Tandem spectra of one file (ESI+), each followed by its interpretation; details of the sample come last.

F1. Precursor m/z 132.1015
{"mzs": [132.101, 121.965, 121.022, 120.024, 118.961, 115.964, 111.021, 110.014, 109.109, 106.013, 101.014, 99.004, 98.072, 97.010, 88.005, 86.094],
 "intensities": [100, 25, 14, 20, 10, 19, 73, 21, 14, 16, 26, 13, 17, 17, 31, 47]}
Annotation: Best ion formula, uncertain: C6H14NO2+. Some main peaks are unassigned, so the spectrum may be mixed. Retention 13.2 min.

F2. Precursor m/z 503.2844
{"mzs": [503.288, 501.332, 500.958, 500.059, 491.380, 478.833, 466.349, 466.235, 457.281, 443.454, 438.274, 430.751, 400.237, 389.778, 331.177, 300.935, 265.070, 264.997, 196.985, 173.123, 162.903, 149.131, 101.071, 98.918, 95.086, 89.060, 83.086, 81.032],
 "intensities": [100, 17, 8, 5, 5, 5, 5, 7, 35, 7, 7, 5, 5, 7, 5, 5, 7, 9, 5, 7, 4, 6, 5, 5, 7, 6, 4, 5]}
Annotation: Neutral losses: CH2O2 to 457.281. Formula: undetermined. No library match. Retention 13.2 min.

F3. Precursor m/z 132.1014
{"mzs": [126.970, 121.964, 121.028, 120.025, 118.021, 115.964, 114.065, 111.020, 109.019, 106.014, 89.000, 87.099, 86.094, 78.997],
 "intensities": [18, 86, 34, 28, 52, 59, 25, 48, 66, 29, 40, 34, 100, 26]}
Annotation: Best ion formula, uncertain: C6H14NO2+. Some main peaks are unassigned, so the spectrum may be mixed. Retention 13.2 min.

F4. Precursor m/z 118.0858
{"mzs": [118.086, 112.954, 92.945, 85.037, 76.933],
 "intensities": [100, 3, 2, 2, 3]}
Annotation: Best ion formula, uncertain: C5H12NO2+. Retention 13.2 min.

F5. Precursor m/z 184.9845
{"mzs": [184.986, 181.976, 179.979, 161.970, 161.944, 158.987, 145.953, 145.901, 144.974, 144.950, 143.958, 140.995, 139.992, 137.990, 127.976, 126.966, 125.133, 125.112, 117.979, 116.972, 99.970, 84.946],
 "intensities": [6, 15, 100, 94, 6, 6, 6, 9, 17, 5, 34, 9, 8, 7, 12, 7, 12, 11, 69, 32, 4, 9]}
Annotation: Reads as inorganic or metal-containing ion. Retention 13.2 min.

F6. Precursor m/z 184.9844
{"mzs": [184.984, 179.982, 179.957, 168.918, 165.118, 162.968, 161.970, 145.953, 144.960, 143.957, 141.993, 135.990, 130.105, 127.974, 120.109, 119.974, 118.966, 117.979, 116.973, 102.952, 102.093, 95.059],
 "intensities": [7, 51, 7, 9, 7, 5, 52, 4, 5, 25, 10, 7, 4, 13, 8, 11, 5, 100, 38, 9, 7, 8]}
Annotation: Reads as inorganic or metal-containing ion. Retention 13.3 min.

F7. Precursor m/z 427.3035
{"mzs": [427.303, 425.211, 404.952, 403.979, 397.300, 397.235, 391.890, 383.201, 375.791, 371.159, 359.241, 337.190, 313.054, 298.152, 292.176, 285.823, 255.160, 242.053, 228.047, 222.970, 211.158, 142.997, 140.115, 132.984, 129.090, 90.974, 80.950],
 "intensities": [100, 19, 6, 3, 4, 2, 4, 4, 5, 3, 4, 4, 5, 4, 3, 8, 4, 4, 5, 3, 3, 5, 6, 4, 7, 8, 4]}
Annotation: Neutral losses: C5H8 to 359.241. Formula: undetermined. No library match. Retention 13.3 min.

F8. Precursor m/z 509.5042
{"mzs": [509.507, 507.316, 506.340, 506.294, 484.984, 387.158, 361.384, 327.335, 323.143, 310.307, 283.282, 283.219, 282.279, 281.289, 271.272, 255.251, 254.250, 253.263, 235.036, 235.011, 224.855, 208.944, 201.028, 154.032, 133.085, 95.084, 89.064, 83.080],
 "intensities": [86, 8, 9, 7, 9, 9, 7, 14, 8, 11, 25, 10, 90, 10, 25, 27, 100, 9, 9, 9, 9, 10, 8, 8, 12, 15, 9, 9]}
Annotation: Composition C32H65N2O2+; not identified further. A better scan would help confirm this. Retention 13.3 min.

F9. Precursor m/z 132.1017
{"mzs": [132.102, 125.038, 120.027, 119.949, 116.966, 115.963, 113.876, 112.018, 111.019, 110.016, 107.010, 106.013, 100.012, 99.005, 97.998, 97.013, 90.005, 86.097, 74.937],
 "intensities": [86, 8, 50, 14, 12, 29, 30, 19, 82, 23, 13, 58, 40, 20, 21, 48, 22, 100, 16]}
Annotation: [M+H]+ of C6H13NO2; a weak lead is Leucine, CC(C)CC(N)C(=O)O or something close to it. Some main peaks are unassigned, so the spectrum may be mixed. Retention 13.3 min.

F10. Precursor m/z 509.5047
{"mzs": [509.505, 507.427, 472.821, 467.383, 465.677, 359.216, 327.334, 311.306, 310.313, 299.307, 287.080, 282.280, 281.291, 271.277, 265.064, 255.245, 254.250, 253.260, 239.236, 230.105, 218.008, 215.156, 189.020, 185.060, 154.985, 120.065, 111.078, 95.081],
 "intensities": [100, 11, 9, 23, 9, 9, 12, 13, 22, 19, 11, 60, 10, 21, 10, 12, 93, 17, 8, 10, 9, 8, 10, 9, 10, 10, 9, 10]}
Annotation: Composition C32H65N2O2+; not identified further. A better scan would help confirm this. Retention 13.3 min.

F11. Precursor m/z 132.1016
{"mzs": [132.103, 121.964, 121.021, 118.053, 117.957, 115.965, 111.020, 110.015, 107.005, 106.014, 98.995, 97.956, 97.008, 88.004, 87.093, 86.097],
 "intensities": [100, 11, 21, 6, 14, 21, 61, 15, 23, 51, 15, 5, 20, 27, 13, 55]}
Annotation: Likely formula C6H13NO2 ([M+H]+, ion C6H14NO2+). Some main peaks are unassigned, so the spectrum may be mixed. Retention 13.4 min.

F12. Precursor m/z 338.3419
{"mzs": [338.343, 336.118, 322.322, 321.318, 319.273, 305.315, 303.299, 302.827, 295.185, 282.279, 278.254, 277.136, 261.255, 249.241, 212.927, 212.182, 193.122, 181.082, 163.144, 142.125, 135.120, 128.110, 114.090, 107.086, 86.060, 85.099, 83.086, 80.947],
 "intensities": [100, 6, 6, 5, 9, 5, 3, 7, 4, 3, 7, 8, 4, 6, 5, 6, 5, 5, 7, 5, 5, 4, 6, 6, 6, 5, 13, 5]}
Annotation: Best ion formula, uncertain: C22H44NO+. Retention 13.4 min.

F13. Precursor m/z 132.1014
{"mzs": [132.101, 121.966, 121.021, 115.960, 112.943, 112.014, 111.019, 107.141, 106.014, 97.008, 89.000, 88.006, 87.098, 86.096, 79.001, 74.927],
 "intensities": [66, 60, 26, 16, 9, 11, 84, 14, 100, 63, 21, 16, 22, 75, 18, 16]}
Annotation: Likely formula C6H13NO2 ([M+H]+, ion C6H14NO2+). Some main peaks are unassigned, so the spectrum may be mixed. Retention 13.4 min.

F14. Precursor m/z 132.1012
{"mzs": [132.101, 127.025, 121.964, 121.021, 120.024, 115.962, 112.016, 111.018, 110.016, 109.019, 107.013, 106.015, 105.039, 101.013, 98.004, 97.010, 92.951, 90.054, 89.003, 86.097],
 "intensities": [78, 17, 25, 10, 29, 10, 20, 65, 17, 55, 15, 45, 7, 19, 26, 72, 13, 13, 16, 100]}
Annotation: Best ion formula, uncertain: C6H14NO2+. Some main peaks are unassigned, so the spectrum may be mixed. Retention 13.4 min.

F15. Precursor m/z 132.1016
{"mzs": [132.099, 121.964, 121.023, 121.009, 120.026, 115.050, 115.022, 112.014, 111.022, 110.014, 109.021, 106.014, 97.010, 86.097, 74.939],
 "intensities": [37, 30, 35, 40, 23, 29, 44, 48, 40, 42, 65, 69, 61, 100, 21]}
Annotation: Likely formula C6H13NO2 ([M+H]+, ion C6H14NO2+). Some main peaks are unassigned, so the spectrum may be mixed. Retention 13.4 min.

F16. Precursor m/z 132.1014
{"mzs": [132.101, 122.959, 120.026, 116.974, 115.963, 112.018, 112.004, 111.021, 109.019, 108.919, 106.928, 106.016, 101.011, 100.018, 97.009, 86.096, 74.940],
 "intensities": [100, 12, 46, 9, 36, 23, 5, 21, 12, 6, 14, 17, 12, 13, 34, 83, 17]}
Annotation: [M+H]+ of C6H13NO2; a weak lead is Leucine, CC(C)CC(N)C(=O)O or something close to it. Some main peaks are unassigned, so the spectrum may be mixed. Retention 13.5 min.

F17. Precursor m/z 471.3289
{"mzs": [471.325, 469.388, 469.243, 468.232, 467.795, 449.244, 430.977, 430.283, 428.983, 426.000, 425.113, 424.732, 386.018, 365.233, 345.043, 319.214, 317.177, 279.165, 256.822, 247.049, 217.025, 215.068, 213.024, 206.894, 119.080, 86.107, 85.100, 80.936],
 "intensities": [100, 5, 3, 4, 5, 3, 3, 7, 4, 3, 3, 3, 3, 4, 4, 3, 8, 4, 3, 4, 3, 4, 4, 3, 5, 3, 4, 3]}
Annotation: Formula: undetermined. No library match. Retention 13.5 min.

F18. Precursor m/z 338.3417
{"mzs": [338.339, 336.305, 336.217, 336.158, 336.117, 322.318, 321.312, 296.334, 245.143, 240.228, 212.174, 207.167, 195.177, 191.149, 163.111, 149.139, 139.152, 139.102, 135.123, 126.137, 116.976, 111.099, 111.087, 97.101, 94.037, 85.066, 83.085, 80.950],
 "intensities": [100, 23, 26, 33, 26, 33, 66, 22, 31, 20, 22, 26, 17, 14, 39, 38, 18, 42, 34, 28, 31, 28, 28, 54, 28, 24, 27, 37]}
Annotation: Composition C22H44NO+; not identified further. Retention 13.5 min.

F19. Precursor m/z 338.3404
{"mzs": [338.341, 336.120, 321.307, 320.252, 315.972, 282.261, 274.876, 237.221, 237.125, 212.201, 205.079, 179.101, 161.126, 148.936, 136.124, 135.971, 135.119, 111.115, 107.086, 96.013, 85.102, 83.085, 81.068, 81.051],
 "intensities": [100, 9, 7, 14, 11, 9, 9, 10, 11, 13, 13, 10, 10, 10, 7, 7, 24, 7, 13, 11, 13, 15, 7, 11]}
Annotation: Composition C22H44NO+; not identified further. A better scan would help confirm this. Retention 13.5 min.

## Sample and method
Instrument: maXis
Run type: blank
Title: CalTech murine model autism study
